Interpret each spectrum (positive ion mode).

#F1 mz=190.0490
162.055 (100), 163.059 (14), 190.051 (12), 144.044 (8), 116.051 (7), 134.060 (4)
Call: Ion C10H8NO3+, likely [M+H]+ of C10H7NO3; structure open. This scan alone may not settle the call. (p = 0.78). Elutes at 1.7 min.
Chance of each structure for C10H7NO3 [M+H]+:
Kynurenic acid, O=C(O)c1cc(=O)c2ccccc2[nH]1: 12%
not listed: 88%
Peak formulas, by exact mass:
190.051 C10H8NO3+ precursor
162.055 C9H8NO2+ loss of CO
144.044 C9H6NO+ loss of CH2O2

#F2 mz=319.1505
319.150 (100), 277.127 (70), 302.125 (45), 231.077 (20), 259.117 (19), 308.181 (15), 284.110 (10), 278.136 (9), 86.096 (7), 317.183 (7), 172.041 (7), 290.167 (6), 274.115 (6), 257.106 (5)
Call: Best ion formula, uncertain: C14H19N6O3+. This scan alone may not settle the call. (p = 0.68). Elutes at 1.7 min.
Peak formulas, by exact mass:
319.150 C14H19N6O3+ precursor
302.125 C14H16N5O3+ loss of NH3
278.136 C13H18N4O3+•
277.127 C13H17N4O3+ loss of CH2N2
259.117 C13H15N4O2+ loss of CH4N2O
231.077 C12H11N2O3+ loss of C2H8N4
86.096 C5H12N+

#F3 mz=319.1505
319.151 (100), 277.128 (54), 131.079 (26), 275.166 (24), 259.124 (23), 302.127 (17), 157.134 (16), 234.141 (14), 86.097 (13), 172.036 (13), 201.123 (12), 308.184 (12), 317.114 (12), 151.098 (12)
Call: Best ion formula, uncertain: C14H19N6O3+. This scan alone may not settle the call. Elutes at 1.8 min.

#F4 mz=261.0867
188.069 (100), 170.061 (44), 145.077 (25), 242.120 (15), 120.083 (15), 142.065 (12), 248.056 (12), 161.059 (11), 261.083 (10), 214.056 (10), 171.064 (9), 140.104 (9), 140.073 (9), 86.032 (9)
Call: Best ion formula, uncertain: C13H13N2O4+. (p = 0.58). Elutes at 1.8 min.
Chance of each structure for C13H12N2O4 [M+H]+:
O=C(O)C1Cc2c([nH]c3ccccc23)C(C(=O)O)N1: 38%
not listed: 62%
Peak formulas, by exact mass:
261.083 C13H13N2O4+ precursor
188.069 C11H10NO2+ loss of C2H3NO2
161.059 C10H9O2+ loss of C3H4N2O2
142.065 C10H8N+ loss of C3H5NO4

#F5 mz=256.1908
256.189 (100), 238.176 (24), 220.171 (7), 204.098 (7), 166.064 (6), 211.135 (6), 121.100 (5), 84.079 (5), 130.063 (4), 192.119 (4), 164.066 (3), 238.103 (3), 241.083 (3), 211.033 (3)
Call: Best ion formula, uncertain: C14H26NO3+. Elutes at 1.8 min.

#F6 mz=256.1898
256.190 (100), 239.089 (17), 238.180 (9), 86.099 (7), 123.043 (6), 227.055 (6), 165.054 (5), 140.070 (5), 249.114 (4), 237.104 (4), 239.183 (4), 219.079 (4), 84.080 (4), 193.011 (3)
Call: Best ion formula, uncertain: C14H26NO3+. This scan alone may not settle the call. Elutes at 1.8 min.

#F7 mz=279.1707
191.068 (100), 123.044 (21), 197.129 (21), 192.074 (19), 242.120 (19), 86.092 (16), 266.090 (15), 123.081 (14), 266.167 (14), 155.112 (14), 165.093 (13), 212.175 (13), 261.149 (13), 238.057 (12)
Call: Ion C15H23N2O3+, likely [M+H]+ of C15H22N2O3; structure open. Elutes at 1.8 min.

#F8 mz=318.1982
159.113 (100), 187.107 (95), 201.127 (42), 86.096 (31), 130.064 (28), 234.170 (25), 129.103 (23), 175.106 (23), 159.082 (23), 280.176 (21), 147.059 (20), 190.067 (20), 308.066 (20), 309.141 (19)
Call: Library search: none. No confident formula. Small ions: 130.064 C9H8N+, 86.096 C5H12N+. Elutes at 1.8 min.

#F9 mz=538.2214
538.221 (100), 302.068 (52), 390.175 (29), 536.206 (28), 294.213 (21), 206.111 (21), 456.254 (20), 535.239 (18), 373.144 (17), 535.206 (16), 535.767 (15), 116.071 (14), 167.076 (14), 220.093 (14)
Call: Ion C25H36N3O8S+, likely [M+H]+ of C25H35N3O8S; structure open. This scan alone may not settle the call. (p = 0.76). Elutes at 1.9 min.
Peak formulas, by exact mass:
538.221 C25H36N3O8S+ precursor
302.068 C12H16NO6S+
206.111 C13H18S+•
167.076 C9H13NS+•

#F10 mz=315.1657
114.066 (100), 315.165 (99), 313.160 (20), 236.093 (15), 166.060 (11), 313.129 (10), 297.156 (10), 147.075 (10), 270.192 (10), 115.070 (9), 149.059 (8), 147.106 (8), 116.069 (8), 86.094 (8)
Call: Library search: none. No confident formula. Small ions: 147.075 C5H11N2O3+, 116.069 C5H10NO2+. Elutes at 1.9 min.

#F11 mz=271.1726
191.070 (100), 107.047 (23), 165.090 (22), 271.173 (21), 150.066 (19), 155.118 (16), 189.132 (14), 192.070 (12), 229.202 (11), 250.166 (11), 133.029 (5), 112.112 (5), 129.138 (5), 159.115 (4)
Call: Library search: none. No confident formula. Small ions: 129.138 C7H17N2+, 112.112 C7H14N+. Elutes at 1.9 min.

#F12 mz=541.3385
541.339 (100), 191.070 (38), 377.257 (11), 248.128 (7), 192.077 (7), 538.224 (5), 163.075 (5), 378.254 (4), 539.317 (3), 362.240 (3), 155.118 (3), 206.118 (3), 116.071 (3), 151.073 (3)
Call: Ion C30H45N4O5+, likely [M+H]+ of C30H44N4O5; structure open. This scan alone may not settle the call. (p = 0.83). Elutes at 1.9 min.
Peak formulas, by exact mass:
541.339 C30H45N4O5+ precursor
378.254 C24H32N3O+ loss of C6H13NO4
377.257 C25H33N2O+ loss of C5H12N2O4
362.240 C20H32N3O3+ loss of C10H13NO2
248.128 C14H18NO3+
206.118 C12H16NO2+
192.077 C9H10N3O2+
191.070 C11H11O3+
163.075 C10H11O2+
155.118 C8H15N2O+
116.071 C5H10NO2+

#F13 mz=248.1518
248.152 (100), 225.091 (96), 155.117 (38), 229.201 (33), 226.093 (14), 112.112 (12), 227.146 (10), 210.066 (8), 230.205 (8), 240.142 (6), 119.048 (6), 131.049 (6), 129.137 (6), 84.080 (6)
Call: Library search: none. No confident formula. Small ions: 129.137 C7H17N2+, 112.112 C7H14N+, 84.080 C5H10N+. Elutes at 1.9 min.

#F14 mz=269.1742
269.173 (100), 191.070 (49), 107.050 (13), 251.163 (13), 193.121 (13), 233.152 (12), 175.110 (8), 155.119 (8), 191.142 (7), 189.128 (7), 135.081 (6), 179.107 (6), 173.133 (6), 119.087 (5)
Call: Ion C15H25O4+, likely [M+H]+ of C15H24O4; structure open. Elutes at 1.9 min.

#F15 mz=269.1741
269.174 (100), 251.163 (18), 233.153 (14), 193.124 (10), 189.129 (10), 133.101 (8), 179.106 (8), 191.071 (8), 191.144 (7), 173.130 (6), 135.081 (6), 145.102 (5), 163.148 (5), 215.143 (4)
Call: Ion C15H25O4+, likely [M+H]+ of C15H24O4; structure open. This scan alone may not settle the call. (p = 0.78). Elutes at 2.0 min.
Peak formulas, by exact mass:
269.174 C15H25O4+ precursor
251.163 C15H23O3+ loss of H2O
233.153 C15H21O2+ loss of 2 H2O
215.143 C15H19O+ loss of 3 H2O
191.144 C13H19O+ loss of C2H6O3
179.106 C11H15O2+ loss of C4H10O2
163.148 C12H19+ loss of C3H6O4
135.081 C9H11O+ loss of C6H14O3
133.101 C10H13+ loss of C5H12O4

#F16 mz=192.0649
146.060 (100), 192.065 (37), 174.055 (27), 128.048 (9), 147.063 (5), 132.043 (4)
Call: [M+H]+ of C10H9NO3; best candidate, uncertain: (2-oxo-2,3-dihydro-1H-indol-3-yl)acetic acid, O=C(O)CC1C(O)=Nc2ccccc21. (p = 0.54). Elutes at 2.0 min.
Chance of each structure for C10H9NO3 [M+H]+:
(2-oxo-2,3-dihydro-1H-indol-3-yl)acetic acid, O=C(O)CC1C(O)=Nc2ccccc21: 54%
4-hydroxy-1,2-dihydroquinoline-2-carboxylic acid, O=C(O)C1C=C(O)c2ccccc2N1: 3%
not listed: 43%
Peak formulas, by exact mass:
192.065 C10H10NO3+ precursor
174.055 C10H8NO2+ loss of H2O
146.060 C9H8NO+ loss of CH2O2
132.043 C8H6NO+ loss of C2H4O2
128.048 C9H6N+ loss of CH2O2 + H2O

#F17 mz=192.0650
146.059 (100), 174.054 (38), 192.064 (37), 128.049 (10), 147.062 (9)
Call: [M+H]+ of C10H9NO3; best candidate, uncertain: (2-oxo-2,3-dihydro-1H-indol-3-yl)acetic acid, O=C(O)CC1C(O)=Nc2ccccc21. (p = 0.54). Elutes at 2.0 min.
Chance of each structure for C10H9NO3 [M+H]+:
(2-oxo-2,3-dihydro-1H-indol-3-yl)acetic acid, O=C(O)CC1C(O)=Nc2ccccc21: 54%
4-hydroxy-1,2-dihydroquinoline-2-carboxylic acid, O=C(O)C1C=C(O)c2ccccc2N1: 3%
not listed: 43%
Peak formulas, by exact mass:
192.064 C10H10NO3+ precursor
174.054 C10H8NO2+ loss of H2O
146.059 C9H8NO+ loss of CH2O2
128.049 C9H6N+ loss of CH2O2 + H2O

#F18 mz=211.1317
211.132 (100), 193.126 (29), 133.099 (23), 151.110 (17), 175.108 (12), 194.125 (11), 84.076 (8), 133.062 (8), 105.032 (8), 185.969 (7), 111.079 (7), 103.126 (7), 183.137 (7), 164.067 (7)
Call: Best ion formula, uncertain: C12H19O3+. This scan alone may not settle the call. Elutes at 2.0 min.

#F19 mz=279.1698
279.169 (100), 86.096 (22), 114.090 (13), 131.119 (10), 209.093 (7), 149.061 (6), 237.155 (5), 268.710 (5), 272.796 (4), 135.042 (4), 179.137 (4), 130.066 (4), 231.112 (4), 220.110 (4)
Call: Best ion formula, uncertain: C15H23N2O3+. This scan alone may not settle the call. Elutes at 2.0 min.

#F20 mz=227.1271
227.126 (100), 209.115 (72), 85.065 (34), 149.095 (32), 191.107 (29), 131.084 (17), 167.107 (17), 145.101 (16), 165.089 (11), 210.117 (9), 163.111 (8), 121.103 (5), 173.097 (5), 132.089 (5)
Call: Likely 12-hydroxyjasmonic acid, O=C(O)CC1CCC(=O)C1CC=CCCO or a close isomer (C12H18O4, [M+H]+). (p = 0.70). Elutes at 2.1 min.
Chance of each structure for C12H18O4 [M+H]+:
12-hydroxyjasmonic acid, O=C(O)CC1CCC(=O)C1CC=CCCO: 46%
4'-hydroxyjasmonic acid, CC(O)C=CCC1C(=O)CCC1CC(=O)O: 3%
not listed: 51%
Peak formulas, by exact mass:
227.126 C12H19O4+ precursor
209.115 C12H17O3+ loss of H2O
191.107 C12H15O2+ loss of 2 H2O
167.107 C10H15O2+ loss of C2H4O2
165.089 C10H13O2+ loss of C2H6O2
163.111 C11H15O+ loss of CH2O2 + H2O
149.095 C10H13O+ loss of C2H6O3
145.101 C11H13+ loss of CH6O4
131.084 C10H11+ loss of C2H8O4
85.065 C5H9O+ loss of C7H10O3

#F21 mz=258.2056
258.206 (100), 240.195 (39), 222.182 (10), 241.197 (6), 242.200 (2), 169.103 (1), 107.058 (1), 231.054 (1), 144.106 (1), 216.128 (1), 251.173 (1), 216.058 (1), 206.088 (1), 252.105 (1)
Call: Ion C14H28NO3+, likely [M+H]+ of C14H27NO3; structure open. This scan alone may not settle the call. (p = 0.73). Elutes at 2.1 min.
Peak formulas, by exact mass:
258.206 C14H28NO3+ precursor
240.195 C14H26NO2+ loss of H2O

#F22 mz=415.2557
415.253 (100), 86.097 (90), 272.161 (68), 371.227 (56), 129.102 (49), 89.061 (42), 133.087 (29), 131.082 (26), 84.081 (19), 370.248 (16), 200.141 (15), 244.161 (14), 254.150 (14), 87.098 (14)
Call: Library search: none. No confident formula. Small ions: 86.097 C5H12N+, 84.081 C5H10N+. Elutes at 2.1 min.

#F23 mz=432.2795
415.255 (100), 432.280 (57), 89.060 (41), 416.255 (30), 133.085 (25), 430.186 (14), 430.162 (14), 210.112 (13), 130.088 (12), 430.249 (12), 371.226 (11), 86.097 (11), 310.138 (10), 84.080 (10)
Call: Likely Nonaethylene glycol, OCCOCCOCCOCCOCCOCCOCCOCCOCCO (C18H38O10, [M+NH4]+). This scan alone may not settle the call. (p = 0.81). Elutes at 2.1 min.
Chance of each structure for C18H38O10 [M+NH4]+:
Nonaethylene glycol, OCCOCCOCCOCCOCCOCCOCCOCCOCCO: 81%
not listed: 19%
Peak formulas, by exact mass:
432.280 C18H42NO10+ precursor
415.255 C18H39O10+ loss of NH3
371.226 C16H35O9+ loss of C2H7NO
210.112 C11H16NO3+
133.085 C6H13O3+
89.060 C4H9O2+

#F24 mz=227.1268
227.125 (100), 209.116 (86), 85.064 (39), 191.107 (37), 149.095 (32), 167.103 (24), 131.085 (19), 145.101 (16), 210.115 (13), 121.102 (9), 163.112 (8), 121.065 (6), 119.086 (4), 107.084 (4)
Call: Likely 12-hydroxyjasmonic acid, O=C(O)CC1CCC(=O)C1CC=CCCO or a close isomer (C12H18O4, [M+H]+). (p = 0.71). Elutes at 2.1 min.
Chance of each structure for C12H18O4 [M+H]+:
12-hydroxyjasmonic acid, O=C(O)CC1CCC(=O)C1CC=CCCO: 46%
4'-hydroxyjasmonic acid, CC(O)C=CCC1C(=O)CCC1CC(=O)O: 3%
not listed: 51%
Peak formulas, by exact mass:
227.125 C12H19O4+ precursor
209.116 C12H17O3+ loss of H2O
191.107 C12H15O2+ loss of 2 H2O
163.112 C11H15O+ loss of CH2O2 + H2O
149.095 C10H13O+ loss of C2H6O3
145.101 C11H13+ loss of CH6O4
131.085 C10H11+ loss of C2H8O4
121.102 C9H13+ loss of C3H6O4
121.065 C8H9O+ loss of C4H10O3
119.086 C9H11+ loss of C3H8O4
107.084 C8H11+ loss of C4H8O4
85.064 C5H9O+ loss of C7H10O3

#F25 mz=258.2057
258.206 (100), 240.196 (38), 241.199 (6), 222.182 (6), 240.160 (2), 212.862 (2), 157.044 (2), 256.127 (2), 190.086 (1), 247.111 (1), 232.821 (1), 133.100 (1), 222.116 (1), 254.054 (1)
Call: Ion C14H28NO3+, likely [M+H]+ of C14H27NO3; structure open. This scan alone may not settle the call. (p = 0.74). Elutes at 2.1 min.
Peak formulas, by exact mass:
258.206 C14H28NO3+ precursor
240.196 C14H26NO2+ loss of H2O

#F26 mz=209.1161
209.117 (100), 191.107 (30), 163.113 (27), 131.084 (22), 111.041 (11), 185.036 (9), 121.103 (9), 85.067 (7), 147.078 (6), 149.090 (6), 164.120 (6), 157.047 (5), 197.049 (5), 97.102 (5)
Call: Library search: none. No confident formula. Elutes at 2.1 min.

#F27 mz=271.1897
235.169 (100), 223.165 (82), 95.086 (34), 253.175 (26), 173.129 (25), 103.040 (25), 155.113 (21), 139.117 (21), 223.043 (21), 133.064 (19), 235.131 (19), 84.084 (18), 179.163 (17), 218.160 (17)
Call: Best ion formula, uncertain: C15H27O4+. Elutes at 2.1 min.

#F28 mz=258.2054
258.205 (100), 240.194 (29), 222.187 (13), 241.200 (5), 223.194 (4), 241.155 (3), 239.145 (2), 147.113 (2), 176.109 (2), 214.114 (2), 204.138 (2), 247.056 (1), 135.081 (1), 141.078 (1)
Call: Best ion formula, uncertain: C14H28NO3+. (p = 0.57). Elutes at 2.1 min.
Peak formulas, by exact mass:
258.205 C14H28NO3+ precursor
240.194 C14H26NO2+ loss of H2O
135.081 C9H11O+ loss of C5H17NO2

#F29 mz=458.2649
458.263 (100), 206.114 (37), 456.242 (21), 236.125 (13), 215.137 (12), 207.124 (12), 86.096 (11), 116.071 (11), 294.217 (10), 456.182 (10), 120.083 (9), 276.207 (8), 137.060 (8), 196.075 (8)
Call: Best ion formula, uncertain: C25H36N3O5+. This scan alone may not settle the call. Elutes at 2.1 min.

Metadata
Sample origin: Mus musculus
Acquired on: maXis
Study design: Metabolomics of a mouse model of autism induced by maternal immune stimulation (poly I:C) in pregnant mice, with offspring or dams carrying or not Streptococcus colonization. Many tissues and biofluids (feces, brain, liver, placenta, intestine, serum, urine) were sampled.
Material: feces
Project: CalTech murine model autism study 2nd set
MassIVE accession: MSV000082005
